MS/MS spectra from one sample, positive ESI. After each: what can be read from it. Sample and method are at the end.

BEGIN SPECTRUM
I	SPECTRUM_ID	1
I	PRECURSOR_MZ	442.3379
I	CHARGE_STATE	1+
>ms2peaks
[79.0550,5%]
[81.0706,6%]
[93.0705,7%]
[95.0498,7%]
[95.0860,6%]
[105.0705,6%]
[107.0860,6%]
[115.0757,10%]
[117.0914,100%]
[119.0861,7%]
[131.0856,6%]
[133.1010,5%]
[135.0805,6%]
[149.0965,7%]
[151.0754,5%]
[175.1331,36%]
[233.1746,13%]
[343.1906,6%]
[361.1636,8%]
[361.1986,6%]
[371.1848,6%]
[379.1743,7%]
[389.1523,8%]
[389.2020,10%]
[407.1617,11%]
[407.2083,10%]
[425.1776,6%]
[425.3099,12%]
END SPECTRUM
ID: [M+NH4]+ of C21H44O8; a weak lead is PPG (7), CC(O)COC(C)COC(C)COC(C)COC(C)COC(C)COC(C)CO or something close to it. Class: Organooxygen compounds. This scan alone may not settle the call. Eluted at 7.1 min.
Annotated peaks: 175.1331 C9H19O3+ | 151.0754 C9H11O2+ | 149.0965 C10H13O+ | 135.0805 C9H11O+ | 131.0856 C10H11+ | 119.0861 C9H11+ | 117.0914 C6H13O2+ | 115.0757 C6H11O2+ | 107.0860 C8H11+ | 105.0705 C8H9+ | 95.0860 C7H11+ | 95.0498 C6H7O+ | 93.0705 C7H9+ | 81.0706 C6H9+ | 79.0550 C6H7+
Candidates for C21H44O8 [M+NH4]+, with the chance of each: 20% PPG (7), CC(O)COC(C)COC(C)COC(C)COC(C)COC(C)COC(C)CO | 3% CC(O)COCC(C)OCC(C)OCC(C)OCC(C)OCC(C)OCC(C)O | 3% OCCCOCCCOCCCOCCCOCCCOCCCOCCCO | 74% other

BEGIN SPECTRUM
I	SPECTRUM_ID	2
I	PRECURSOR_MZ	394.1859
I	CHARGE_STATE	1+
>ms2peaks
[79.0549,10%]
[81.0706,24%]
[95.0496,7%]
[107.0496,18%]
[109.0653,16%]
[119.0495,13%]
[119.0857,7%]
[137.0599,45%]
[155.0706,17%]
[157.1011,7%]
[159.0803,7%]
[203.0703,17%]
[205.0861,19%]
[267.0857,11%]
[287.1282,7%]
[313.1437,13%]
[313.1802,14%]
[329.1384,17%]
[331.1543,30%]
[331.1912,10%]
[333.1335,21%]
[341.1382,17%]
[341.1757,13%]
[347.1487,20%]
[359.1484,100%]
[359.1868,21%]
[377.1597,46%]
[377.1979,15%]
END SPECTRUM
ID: C20H28NO7+; most likely C20H24O7 as [M+NH4]+. No structure assigned. Eluted at 7.3 min.
Annotated peaks: 377.1597 C20H25O7+ (NH3 lost) | 333.1335 C18H21O6+ (C2H7NO lost) | 331.1543 C19H23O5+ (CH5NO2 lost) | 329.1384 C19H21O5+ (CH7NO2 lost) | 313.1437 C19H21O4+ (CH7NO3 lost) | 287.1282 C17H19O4+ (C3H9NO3 lost) | 205.0861 C12H13O3+ (C8H15NO4 lost) | 203.0703 C12H11O3+ (C8H17NO4 lost) | 159.0803 C11H11O+ | 157.1011 C12H13+ | 155.0706 C8H11O3+ | 137.0599 C8H9O2+ | 119.0857 C9H11+ | 119.0495 C8H7O+ | 109.0653 C7H9O+ | 107.0496 C7H7O+ | 95.0496 C6H7O+ | 81.0706 C6H9+ | 79.0549 C6H7+

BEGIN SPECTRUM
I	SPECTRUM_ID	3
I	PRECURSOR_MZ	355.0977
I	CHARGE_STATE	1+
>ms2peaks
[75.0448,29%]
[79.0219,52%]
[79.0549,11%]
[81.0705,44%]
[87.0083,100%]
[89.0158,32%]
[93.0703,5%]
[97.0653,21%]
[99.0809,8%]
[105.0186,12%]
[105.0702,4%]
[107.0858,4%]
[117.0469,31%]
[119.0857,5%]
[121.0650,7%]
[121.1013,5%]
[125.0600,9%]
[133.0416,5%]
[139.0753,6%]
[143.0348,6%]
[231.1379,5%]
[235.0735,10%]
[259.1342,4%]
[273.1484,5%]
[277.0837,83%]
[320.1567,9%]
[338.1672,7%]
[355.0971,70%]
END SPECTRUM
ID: Fragments with one fitting formula: 143.0348 C6H7O4+, 125.0600 C7H9O2+, 121.0650 C8H9O+, 105.0186 C3H5O4+, 99.0809 C6H11O+, 97.0653 C6H9O+, 87.0083 C3H3O3+, 81.0705 C6H9+, 79.0549 C6H7+, 75.0448 C3H7O2+. No formula scored well. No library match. Eluted at 7.0 min.

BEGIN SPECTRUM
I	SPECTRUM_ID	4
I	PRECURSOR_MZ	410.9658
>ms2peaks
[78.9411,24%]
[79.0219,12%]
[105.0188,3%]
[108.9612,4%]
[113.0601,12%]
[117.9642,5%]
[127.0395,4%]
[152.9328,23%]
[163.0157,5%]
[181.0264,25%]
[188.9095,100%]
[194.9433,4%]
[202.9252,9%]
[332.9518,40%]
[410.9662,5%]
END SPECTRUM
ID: Likely inorganic or metal-containing ion. Eluted at 6.8 min.

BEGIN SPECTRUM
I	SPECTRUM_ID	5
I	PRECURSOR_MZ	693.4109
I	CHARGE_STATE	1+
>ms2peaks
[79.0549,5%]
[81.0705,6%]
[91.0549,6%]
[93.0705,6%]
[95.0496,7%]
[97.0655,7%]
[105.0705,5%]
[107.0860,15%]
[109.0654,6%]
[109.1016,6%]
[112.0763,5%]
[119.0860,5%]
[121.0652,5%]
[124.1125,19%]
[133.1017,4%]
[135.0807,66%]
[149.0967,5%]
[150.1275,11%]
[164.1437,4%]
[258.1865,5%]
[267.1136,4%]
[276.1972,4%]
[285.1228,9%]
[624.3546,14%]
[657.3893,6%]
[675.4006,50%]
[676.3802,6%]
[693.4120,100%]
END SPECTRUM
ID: Formula candidates: C40H57N2O8+ 0.69; C32H61N4O10S+ 0.13. Top candidate: [M+H]+ of C40H56N2O8. If C40H57N2O8+: peaks explained: 675.4006 C40H55N2O7+, 624.3546 C36H50NO8+, 276.1972 C17H26NO2+, 267.1136 C16H15N2O2+, 258.1865 C17H24NO+, 164.1437 C11H18N+, 150.1275 C10H16N+, 149.0967 C10H13O+, 135.0807 C9H11O+, 124.1125 C8H14N+, 121.0652 C8H9O+, 119.0860 C9H11+, 112.0763 C6H10NO+, 109.1016 C8H13+, 109.0654 C7H9O+, 107.0860 C8H11+, 105.0705 C8H9+, 97.0655 C6H9O+, 95.0496 C6H7O+, 93.0705 C7H9+, 91.0549 C7H7+, 81.0705 C6H9+, 79.0549 C6H7+. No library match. Eluted at 7.1 min.

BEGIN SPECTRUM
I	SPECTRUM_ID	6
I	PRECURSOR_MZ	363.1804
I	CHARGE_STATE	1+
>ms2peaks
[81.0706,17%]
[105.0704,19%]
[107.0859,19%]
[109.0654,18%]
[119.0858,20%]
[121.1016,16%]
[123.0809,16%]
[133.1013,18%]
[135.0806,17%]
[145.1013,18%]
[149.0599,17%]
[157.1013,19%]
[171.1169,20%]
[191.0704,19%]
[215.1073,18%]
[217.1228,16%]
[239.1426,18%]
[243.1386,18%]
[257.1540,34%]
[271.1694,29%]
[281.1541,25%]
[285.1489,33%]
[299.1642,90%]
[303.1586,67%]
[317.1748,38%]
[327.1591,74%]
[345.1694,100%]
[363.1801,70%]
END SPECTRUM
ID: C20H27O6+; most likely C20H26O6 as [M+H]+. No structure assigned. Eluted at 7.2 min.
Annotated peaks: 363.1801 C20H27O6+ (precursor) | 327.1591 C20H23O4+ (2 H2O lost) | 317.1748 C19H25O4+ (CH2O2 lost) | 285.1489 C18H21O3+ (C2H6O3 lost) | 281.1541 C19H21O2+ (CH6O4 lost) | 271.1694 C18H23O2+ (C2H4O4 lost) | 257.1540 C17H21O2+ (C3H6O4 lost) | 243.1386 C16H19O2+ (C4H8O4 lost) | 217.1228 C14H17O2+ (C6H10O4 lost) | 215.1073 C14H15O2+ (C6H12O4 lost) | 191.0704 C11H11O3+ (C9H16O3 lost) | 171.1169 C13H15+ (C7H12O6 lost) | 157.1013 C12H13+ | 149.0599 C9H9O2+ | 135.0806 C9H11O+ | 123.0809 C8H11O+ | 121.1016 C9H13+ | 119.0858 C9H11+ | 109.0654 C7H9O+ | 107.0859 C8H11+ | 105.0704 C8H9+ | 81.0706 C6H9+

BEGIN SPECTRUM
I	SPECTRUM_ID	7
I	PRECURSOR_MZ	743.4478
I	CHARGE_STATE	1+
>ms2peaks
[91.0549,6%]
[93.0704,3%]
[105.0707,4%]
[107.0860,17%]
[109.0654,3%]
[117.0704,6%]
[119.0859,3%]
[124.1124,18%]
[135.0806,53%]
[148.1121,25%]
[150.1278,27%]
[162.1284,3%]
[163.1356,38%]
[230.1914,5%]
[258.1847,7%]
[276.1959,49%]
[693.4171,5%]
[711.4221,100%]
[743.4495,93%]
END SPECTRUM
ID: Formula candidates: C41H63N2O10+ 0.58. Top candidate: [M+H]+ of C41H62N2O10. If C41H63N2O10+: fragment formulas: 711.4221 C40H59N2O9+, 276.1959 C17H26NO2+, 230.1914 C16H24N+, 150.1278 C10H16N+, 148.1121 C10H14N+, 135.0806 C9H11O+, 124.1124 C8H14N+, 117.0704 C9H9+, 107.0860 C8H11+, 91.0549 C7H7+. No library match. Eluted at 7.2 min.

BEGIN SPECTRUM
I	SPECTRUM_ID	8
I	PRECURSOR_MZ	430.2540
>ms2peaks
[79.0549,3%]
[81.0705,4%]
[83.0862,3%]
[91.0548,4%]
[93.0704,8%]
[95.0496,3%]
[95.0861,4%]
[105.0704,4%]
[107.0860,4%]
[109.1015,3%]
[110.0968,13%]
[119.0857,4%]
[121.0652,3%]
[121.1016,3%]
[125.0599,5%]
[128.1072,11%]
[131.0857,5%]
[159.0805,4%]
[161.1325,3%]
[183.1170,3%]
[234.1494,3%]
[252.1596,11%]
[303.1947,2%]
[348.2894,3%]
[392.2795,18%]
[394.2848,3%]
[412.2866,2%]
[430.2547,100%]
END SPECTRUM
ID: Fragments with one fitting formula: 161.1325 C12H17+, 131.0857 C10H11+, 128.1072 C7H14NO+, 125.0599 C7H9O2+, 121.1016 C9H13+, 121.0652 C8H9O+, 119.0857 C9H11+, 110.0968 C7H12N+, 109.1015 C8H13+, 107.0860 C8H11+, 105.0704 C8H9+, 95.0861 C7H11+, 95.0496 C6H7O+, 93.0704 C7H9+, 91.0548 C7H7+, 83.0862 C6H11+, 81.0705 C6H9+, 79.0549 C6H7+. Possible markers: 91.0548 (benzyl or tropylium). No formula scored well. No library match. Eluted at 6.9 min.

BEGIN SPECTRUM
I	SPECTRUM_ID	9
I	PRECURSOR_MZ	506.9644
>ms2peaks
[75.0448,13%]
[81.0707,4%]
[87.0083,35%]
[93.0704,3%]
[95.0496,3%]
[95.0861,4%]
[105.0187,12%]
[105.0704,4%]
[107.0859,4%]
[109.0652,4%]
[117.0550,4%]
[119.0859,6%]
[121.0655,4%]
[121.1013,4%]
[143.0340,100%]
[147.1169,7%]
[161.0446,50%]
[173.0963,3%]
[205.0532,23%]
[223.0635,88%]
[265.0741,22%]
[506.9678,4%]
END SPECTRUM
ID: Fragments with one fitting formula: 147.1169 C11H15+, 119.0859 C9H11+, 105.0187 C3H5O4+, 87.0083 C3H3O3+, 75.0448 C3H7O2+. No formula scored well. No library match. Eluted at 7.0 min.

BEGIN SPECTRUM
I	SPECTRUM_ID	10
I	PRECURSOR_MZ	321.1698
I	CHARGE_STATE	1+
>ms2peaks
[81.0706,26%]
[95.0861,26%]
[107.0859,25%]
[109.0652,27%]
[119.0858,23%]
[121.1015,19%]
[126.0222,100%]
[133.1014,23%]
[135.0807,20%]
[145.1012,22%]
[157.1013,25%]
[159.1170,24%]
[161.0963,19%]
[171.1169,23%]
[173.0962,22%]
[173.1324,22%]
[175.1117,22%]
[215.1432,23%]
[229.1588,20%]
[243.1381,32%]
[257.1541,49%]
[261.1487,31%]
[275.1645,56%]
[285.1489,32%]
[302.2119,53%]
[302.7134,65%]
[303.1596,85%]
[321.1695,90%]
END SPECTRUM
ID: C18H25O5+; most likely C18H24O5 as [M+H]+. No structure assigned. Eluted at 7.2 min.
Annotated peaks: 321.1695 C18H25O5+ (precursor) | 303.1596 C18H23O4+ (H2O lost) | 285.1489 C18H21O3+ (2 H2O lost) | 275.1645 C17H23O3+ (CH2O2 lost) | 261.1487 C16H21O3+ (C2H4O2 lost) | 257.1541 C17H21O2+ (CH2O2 + H2O lost) | 243.1381 C16H19O2+ (C2H6O3 lost) | 229.1588 C16H21O+ (C2H4O4 lost) | 215.1432 C15H19O+ (C3H6O4 lost) | 175.1117 C12H15O+ (C6H10O4 lost) | 173.1324 C13H17+ (C5H8O5 lost) | 173.0962 C12H13O+ (C6H12O4 lost) | 171.1169 C13H15+ (C5H10O5 lost) | 161.0963 C11H13O+ (C7H12O4 lost) | 159.1170 C12H15+ (C6H10O5 lost) | 157.1013 C12H13+ (C6H12O5 lost) | 135.0807 C9H11O+ (C9H14O4 lost) | 121.1015 C9H13+ | 119.0858 C9H11+ | 109.0652 C7H9O+ | 107.0859 C8H11+ | 95.0861 C7H11+ | 81.0706 C6H9+

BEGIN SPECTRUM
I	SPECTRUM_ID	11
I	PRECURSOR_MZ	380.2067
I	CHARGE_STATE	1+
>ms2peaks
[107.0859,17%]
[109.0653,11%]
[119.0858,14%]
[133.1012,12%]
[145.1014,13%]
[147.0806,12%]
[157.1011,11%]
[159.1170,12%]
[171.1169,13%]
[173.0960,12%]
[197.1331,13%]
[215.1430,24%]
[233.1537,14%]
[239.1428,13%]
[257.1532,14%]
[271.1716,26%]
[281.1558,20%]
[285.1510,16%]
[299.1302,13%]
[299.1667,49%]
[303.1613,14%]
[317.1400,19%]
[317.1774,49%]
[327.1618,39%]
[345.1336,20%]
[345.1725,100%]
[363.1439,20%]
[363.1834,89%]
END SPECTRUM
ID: C20H30NO6+; most likely C20H26O6 as [M+NH4]+. No structure assigned. Eluted at 7.1 min.

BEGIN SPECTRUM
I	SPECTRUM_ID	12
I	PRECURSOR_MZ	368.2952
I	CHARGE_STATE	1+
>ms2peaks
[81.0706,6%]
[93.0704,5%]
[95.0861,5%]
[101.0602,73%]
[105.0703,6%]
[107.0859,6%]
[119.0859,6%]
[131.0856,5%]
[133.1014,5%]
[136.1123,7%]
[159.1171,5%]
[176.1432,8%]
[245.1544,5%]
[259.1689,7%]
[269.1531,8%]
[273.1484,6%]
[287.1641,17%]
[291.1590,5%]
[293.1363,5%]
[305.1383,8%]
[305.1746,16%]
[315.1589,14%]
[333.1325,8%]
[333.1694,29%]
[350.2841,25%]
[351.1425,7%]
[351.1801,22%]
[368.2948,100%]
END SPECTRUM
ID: Fragments with one fitting formula: 159.1171 C12H15+, 136.1123 C9H14N+, 131.0856 C10H11+, 119.0859 C9H11+, 107.0859 C8H11+, 105.0703 C8H9+, 101.0602 C5H9O2+, 95.0861 C7H11+, 93.0704 C7H9+, 81.0706 C6H9+. No formula scored well. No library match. Eluted at 7.1 min.

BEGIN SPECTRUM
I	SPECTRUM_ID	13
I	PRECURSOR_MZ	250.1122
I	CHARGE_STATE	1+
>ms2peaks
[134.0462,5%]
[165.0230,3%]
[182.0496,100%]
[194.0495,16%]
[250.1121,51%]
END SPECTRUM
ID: [M+H]+ of C11H15N5S; best candidate, uncertain: N-(3-methylbut-2-enyl)-2-methylsulfanyl-7H-purin-6-amine, CSc1nc(NCC=C(C)C)c2[nH]cnc2n1. Eluted at 7.1 min.
Annotated peaks: 250.1121 C11H16N5S+ (precursor) | 194.0495 C7H8N5S+ (C4H8 lost) | 182.0496 C6H8N5S+ (C5H8 lost) | 134.0462 C5H4N5+ (C6H12S lost)
Candidates for C11H15N5S [M+H]+, with the chance of each: 61% N-(3-methylbut-2-enyl)-2-methylsulfanyl-7H-purin-6-amine, CSc1nc(NCC=C(C)C)c2[nH]cnc2n1 | 39% other

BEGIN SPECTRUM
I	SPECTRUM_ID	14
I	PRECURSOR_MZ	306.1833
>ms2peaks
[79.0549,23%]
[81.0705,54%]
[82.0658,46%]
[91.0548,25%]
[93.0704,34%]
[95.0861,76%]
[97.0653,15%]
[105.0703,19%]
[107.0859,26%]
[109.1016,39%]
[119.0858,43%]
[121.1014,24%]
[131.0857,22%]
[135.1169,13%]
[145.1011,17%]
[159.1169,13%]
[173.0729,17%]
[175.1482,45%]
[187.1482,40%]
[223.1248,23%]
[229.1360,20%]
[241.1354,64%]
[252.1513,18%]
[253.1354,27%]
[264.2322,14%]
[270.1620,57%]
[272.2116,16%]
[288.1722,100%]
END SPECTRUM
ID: Fragments with one fitting formula: 159.1169 C12H15+, 135.1169 C10H15+, 131.0857 C10H11+, 121.1014 C9H13+, 119.0858 C9H11+, 109.1016 C8H13+, 107.0859 C8H11+, 105.0703 C8H9+, 97.0653 C6H9O+, 95.0861 C7H11+, 93.0704 C7H9+, 91.0548 C7H7+, 82.0658 C5H8N+, 81.0705 C6H9+, 79.0549 C6H7+. Possible markers: 91.0548 (benzyl or tropylium). No formula scored well. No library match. Eluted at 6.8 min.

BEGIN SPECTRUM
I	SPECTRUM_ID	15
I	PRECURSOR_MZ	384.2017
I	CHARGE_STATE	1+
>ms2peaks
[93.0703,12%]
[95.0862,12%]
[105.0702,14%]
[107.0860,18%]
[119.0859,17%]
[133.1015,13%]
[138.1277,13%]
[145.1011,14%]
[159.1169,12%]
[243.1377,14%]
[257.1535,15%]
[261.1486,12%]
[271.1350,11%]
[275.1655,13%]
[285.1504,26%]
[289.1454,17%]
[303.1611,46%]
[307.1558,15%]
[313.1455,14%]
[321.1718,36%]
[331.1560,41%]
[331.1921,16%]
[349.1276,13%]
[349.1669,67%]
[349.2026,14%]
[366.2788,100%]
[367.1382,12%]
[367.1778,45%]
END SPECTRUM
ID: C19H30NO7+; most likely C19H26O7 as [M+NH4]+. No structure assigned. Eluted at 6.8 min.
Annotated peaks: 367.1778 C19H27O7+ (NH3 lost) | 349.1669 C19H25O6+ (H2O + NH3 lost) | 331.1560 C19H23O5+ (2 H2O + NH3 lost) | 321.1718 C18H25O5+ (CH5NO2 lost) | 313.1455 C19H21O4+ (H9NO3 lost) | 307.1558 C17H23O5+ (C2H7NO2 lost) | 303.1611 C18H23O4+ (CH7NO3 lost) | 289.1454 C17H21O4+ (C2H9NO3 lost) | 285.1504 C18H21O3+ (CH9NO4 lost) | 275.1655 C17H23O3+ (C2H7NO4 lost) | 261.1486 C16H21O3+ (C3H9NO4 lost) | 159.1169 C12H15+ | 119.0859 C9H11+ | 107.0860 C8H11+ | 105.0702 C8H9+ | 95.0862 C7H11+ | 93.0703 C7H9+

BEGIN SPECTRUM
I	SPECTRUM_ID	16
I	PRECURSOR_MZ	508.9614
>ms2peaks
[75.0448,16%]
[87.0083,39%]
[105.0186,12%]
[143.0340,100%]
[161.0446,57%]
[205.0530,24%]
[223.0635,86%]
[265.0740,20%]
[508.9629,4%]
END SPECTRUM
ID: Fragments with one fitting formula: 105.0186 C3H5O4+, 87.0083 C3H3O3+, 75.0448 C3H7O2+. No formula scored well. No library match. Eluted at 6.9 min.

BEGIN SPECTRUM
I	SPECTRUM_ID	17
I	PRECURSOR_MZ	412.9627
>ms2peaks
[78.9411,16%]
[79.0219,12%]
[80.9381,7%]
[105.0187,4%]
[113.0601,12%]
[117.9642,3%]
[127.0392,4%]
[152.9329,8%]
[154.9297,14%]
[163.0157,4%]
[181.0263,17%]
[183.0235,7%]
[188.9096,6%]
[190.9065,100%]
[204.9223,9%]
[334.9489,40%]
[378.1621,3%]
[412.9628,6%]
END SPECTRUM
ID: Likely inorganic or metal-containing ion. Eluted at 6.8 min.

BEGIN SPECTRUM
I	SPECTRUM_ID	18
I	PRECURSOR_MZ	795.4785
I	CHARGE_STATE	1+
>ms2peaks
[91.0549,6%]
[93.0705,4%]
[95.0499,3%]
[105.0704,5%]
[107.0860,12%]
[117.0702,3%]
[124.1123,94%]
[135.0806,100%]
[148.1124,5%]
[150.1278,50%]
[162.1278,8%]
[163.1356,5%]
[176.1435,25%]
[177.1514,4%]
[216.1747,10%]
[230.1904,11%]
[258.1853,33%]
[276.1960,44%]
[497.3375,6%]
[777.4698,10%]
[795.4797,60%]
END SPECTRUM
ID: Losses from the precursor: H2O to 777.4698. Fragments with one fitting formula: 162.1278 C11H16N+, 150.1278 C10H16N+, 135.0806 C9H11O+, 124.1123 C8H14N+, 107.0860 C8H11+, 91.0549 C7H7+. No formula scored well. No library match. Eluted at 6.8 min.

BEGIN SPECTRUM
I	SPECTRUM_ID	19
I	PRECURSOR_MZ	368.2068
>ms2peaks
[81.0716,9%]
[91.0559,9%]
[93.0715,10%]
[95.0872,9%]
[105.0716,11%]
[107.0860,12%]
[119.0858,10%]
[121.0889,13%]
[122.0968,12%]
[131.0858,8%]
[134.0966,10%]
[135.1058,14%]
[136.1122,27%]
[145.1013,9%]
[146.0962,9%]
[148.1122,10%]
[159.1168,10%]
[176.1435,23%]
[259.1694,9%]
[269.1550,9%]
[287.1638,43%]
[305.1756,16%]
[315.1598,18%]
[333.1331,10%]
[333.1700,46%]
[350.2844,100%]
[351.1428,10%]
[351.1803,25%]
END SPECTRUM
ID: The ion is C19H30NO6+. Eluted at 7.0 min.
Annotated peaks: 351.1803 C19H27O6+ (NH3 lost) | 333.1700 C19H25O5+ (H2O + NH3 lost) | 315.1598 C19H23O4+ (2 H2O + NH3 lost) | 305.1756 C18H25O4+ (CH5NO2 lost) | 269.1550 C18H21O2+ (CH9NO4 lost) | 259.1694 C17H23O2+ (C2H7NO4 lost) | 176.1435 C12H18N+ (C7H12O6 lost) | 159.1168 C12H15+ | 131.0858 C10H11+ | 119.0858 C9H11+ | 107.0860 C8H11+

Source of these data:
Source given for the study: environmental samples
Instrument: Q Exactive
Study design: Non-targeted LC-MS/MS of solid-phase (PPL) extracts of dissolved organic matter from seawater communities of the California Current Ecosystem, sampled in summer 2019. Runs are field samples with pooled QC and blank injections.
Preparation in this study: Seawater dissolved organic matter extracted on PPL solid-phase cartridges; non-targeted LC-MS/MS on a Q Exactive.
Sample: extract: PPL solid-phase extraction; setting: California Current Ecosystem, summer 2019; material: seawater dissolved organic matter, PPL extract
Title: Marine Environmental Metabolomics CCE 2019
